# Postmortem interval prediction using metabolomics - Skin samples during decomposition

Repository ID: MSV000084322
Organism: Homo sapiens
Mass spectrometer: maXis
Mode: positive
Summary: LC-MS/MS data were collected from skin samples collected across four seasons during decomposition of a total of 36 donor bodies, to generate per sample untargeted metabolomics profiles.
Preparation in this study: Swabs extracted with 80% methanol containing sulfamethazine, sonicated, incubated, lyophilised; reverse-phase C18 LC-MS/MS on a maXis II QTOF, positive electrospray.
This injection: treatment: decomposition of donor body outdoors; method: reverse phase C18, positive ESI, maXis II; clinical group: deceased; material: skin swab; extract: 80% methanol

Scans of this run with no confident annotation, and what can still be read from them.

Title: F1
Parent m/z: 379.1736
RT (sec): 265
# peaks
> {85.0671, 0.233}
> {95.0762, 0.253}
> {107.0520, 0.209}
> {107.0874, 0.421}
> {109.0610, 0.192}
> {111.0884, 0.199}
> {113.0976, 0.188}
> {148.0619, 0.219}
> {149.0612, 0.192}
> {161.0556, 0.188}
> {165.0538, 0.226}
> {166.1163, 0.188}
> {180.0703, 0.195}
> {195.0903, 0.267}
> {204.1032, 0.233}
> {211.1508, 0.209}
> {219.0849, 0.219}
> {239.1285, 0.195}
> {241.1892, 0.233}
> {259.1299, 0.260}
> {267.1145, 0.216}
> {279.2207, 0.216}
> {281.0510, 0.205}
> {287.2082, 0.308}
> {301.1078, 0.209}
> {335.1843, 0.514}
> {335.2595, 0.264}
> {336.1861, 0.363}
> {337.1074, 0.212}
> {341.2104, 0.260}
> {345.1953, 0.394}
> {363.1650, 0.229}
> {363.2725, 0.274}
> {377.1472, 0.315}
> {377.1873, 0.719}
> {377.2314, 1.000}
Mass differences fit CO2 to 335.1843. Fragments with one fitting formula: 113.0976 C7H13O+.

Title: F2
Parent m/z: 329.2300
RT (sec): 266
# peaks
> {99.0790, 0.107} [C6H11O+]
> {105.0727, 0.099}
> {107.0770, 0.121}
> {109.0698, 0.056}
> {121.1047, 0.168}
> {140.1070, 0.373}
> {141.0900, 0.064} [C8H13O2+]
> {141.1104, 0.066}
> {149.0547, 0.125}
> {157.1006, 0.068} [C12H13+]
> {157.1211, 0.175} [C9H17O2+]
> {158.1190, 0.143}
> {163.1115, 0.094} [C11H15O+]
> {165.1276, 0.125} [C11H17O+]
> {171.1006, 0.087} [C9H15O3+]
> {173.1162, 0.153} [C9H17O3+]
> {189.1117, 0.138} [C9H17O4+]
> {193.0975, 0.067}
> {193.1218, 0.242}
> {195.1437, 0.120}
> {211.1316, 1.000} [C12H19O3+]
> {212.1392, 0.099}
> {237.1589, 0.085}
> {275.1986, 0.128} [C18H27O2+ (3 H2O lost)]
> {277.2159, 0.075}
> {291.1784, 0.061}
> {291.1995, 0.082}
> {292.1676, 0.075}
> {293.2097, 0.863} [C18H29O3+ (2 H2O lost)]
> {294.2125, 0.100}
> {295.2251, 0.081}
> {310.2052, 0.195}
> {311.2177, 0.526}
> {312.2214, 0.102}
> {313.2396, 0.094}
> {327.1805, 0.059}
Ion formula probably C18H33O5+. Confidence 0.58.

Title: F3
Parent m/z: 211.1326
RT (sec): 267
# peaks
> {82.9914, 0.043}
> {83.0829, 0.033}
> {87.0454, 0.036}
> {91.0491, 0.036}
> {95.0485, 0.039}
> {105.0342, 0.395} [C7H5O+]
> {107.0779, 0.033}
> {109.0512, 0.032}
> {121.0978, 0.028}
> {133.1039, 0.054}
> {135.1219, 0.033}
> {139.0601, 0.032}
> {143.9734, 0.021}
> {149.0132, 0.019}
> {149.0591, 1.000} [C9H9O2+ (C3H10O lost)]
> {149.0905, 0.027}
> {150.0647, 0.017}
> {151.9908, 0.011}
> {153.0735, 0.029}
> {165.1291, 0.083} [C11H17O+ (CH2O2 lost)]
> {175.1117, 0.098} [C12H15O+ (2 H2O lost)]
> {177.1113, 0.021}
> {181.0306, 0.022}
> {184.1715, 0.028}
> {193.0933, 0.025}
> {193.1200, 0.157}
> {195.0772, 0.026}
> {195.1120, 0.033}
> {195.1290, 0.030}
> {197.0066, 0.012}
> {205.0389, 0.029}
> {211.1318, 0.371} [C12H19O3+ (precursor)]
Likely formula C12H18O3 ([M+H]+, ion C12H19O3+). A better scan would help confirm this. Confidence 0.79.
